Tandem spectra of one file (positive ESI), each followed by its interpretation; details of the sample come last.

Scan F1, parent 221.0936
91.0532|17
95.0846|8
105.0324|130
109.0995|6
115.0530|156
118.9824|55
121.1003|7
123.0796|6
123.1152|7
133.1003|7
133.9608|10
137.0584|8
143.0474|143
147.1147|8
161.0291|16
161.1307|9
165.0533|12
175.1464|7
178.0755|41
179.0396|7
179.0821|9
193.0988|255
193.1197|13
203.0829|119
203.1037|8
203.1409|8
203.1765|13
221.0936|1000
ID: Mass differences fit H2O to 203.0829, CO to 193.0988, C6H6 to 143.0474. RT 479 s.

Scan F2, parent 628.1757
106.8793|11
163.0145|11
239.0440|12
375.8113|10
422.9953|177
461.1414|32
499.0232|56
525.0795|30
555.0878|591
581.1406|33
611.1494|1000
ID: Mass differences fit NH3 to 611.1494. Candidate ion formulas, none certain: C29H30N3O13+ (score 0.33, explains 94%); C33H30N3O8S+ (score 0.17, explains 94%). RT 485 s.

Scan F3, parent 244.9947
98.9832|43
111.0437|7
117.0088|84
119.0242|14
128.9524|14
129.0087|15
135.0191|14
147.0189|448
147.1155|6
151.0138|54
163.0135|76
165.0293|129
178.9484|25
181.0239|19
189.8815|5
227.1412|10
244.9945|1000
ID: Mass differences fit HPO3 to 165.0293. Candidate ion formulas, none certain: C8H6ClN2O5+ (score 0.10, explains 75%). RT 513 s.

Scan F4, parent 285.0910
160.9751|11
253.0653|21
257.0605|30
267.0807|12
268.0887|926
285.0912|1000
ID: Candidate ion formulas, none certain: C20H13O2+ (score 0.88, explains 93%). If right, neutral C20H12O2, [M+H]+. RT 526 s.

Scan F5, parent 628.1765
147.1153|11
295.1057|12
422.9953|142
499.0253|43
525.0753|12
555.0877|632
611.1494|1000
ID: Mass differences fit NH3 to 611.1494. Candidate ion formulas, none certain: C29H30N3O13+ (score 0.41, explains 96%). RT 558 s.

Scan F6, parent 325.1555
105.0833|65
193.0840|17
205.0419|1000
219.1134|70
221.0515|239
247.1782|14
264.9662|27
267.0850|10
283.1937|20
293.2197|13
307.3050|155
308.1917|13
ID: Best ion formula, uncertain: C19H21N2O3+. A better scan would help confirm this. Much of the strong signal is not assigned to this ion. RT 571 s.

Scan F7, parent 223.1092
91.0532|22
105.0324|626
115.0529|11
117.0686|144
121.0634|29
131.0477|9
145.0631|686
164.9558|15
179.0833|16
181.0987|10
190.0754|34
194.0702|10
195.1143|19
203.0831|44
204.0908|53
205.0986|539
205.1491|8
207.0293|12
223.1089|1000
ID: Mass differences fit H2O to 205.0986, C6H6 to 145.0631. RT 572 s.

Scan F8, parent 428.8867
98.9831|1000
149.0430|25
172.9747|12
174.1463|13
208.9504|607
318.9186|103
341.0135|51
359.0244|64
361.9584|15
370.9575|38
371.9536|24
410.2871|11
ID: Reads as inorganic or metal-containing ion. RT 581 s.

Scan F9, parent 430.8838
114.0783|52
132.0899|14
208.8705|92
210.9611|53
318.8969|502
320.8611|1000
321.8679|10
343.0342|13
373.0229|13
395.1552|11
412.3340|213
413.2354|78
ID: Reads as inorganic or metal-containing ion. A better scan would help confirm this. RT 590 s.

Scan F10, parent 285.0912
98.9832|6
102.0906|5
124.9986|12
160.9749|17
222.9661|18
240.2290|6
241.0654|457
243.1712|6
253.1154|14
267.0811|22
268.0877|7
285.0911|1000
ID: Candidate ion formulas, none certain: C20H13O2+ (score 0.89, explains 53%); C12H17N2O4S+ (score 0.09, explains 64%). If right, neutral C20H12O2, [M+H]+. RT 605 s.

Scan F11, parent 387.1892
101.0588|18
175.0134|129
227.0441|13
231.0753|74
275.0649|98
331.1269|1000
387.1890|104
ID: Best ion formula, uncertain: C21H27N2O5+. A better scan would help confirm this. RT 608 s.

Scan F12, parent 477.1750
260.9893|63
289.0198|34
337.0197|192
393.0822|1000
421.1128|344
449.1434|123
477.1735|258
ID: Mass differences fit C2H4 to 449.1434, C4H8 to 421.1128. Candidate ion formulas, none certain: C24H29O10+ (score 0.88, explains 91%). If C24H29O10+: assigned ions: 449.1434 C22H25O10+, 421.1128 C20H21O10+, 393.0822 C18H17O10+, 337.0197 C14H9O10+. RT 617 s.

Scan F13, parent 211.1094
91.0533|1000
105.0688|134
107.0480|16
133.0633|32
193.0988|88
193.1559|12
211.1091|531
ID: Best ion formula, uncertain: C8H20O4P+. A better scan would help confirm this. RT 621 s.
Peak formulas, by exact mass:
91.0533: C7H7+
193.0988: C8H18O3P+
211.1091: C8H20O4P+ precursor

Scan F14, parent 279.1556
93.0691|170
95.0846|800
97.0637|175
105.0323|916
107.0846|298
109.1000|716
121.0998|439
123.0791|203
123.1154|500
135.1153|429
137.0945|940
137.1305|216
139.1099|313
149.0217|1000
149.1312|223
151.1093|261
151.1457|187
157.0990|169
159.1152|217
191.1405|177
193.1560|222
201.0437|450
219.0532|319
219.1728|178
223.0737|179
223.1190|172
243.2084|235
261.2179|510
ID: Mass differences fit C3H2O3 to 193.1560. Small ions: 107.0846 C8H11+, 95.0846 C7H11+, 93.0691 C7H9+. RT 642 s.

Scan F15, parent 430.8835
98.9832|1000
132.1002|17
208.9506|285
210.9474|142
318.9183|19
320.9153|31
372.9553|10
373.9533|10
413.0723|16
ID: Reads as inorganic or metal-containing ion. RT 645 s.

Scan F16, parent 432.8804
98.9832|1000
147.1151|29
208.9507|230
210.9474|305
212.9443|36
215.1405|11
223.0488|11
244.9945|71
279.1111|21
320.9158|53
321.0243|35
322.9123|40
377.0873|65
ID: Reads as inorganic or metal-containing ion. RT 646 s.

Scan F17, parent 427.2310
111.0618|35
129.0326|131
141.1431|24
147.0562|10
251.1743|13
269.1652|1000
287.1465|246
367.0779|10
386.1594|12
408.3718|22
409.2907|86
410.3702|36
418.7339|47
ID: Best ion formula, uncertain: C20H36NaO8+. A better scan would help confirm this. Much of the strong signal is not assigned to this ion. RT 663 s.

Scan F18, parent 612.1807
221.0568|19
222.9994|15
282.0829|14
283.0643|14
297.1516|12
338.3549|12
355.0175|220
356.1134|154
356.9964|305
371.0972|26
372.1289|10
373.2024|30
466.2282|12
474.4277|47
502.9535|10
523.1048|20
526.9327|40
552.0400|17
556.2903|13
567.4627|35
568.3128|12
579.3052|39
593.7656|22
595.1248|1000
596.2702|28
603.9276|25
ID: Reads as siloxane background ion. A better scan would help confirm this. RT 680 s.

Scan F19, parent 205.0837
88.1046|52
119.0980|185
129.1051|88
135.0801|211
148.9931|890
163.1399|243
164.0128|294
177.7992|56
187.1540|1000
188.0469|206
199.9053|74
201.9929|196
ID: Best ion formula, uncertain: C10H14NaO3+. A better scan would help confirm this. Much of the strong signal is not assigned to this ion. RT 681 s.

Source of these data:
Organism or sample type: Homo sapiens
Mass spectrometer: LTQ Orbitrap Velos
Treatment: pandemic H1N1 influenza virus (Cal04)
Material: cultured lung cells, lipid extract
Method: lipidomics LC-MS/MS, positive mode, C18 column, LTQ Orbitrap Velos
Strain: Calu-3
Extract: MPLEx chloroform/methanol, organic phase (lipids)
Time: 36 h
Title: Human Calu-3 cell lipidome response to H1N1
Tags: omics, lipidomics, H7N9
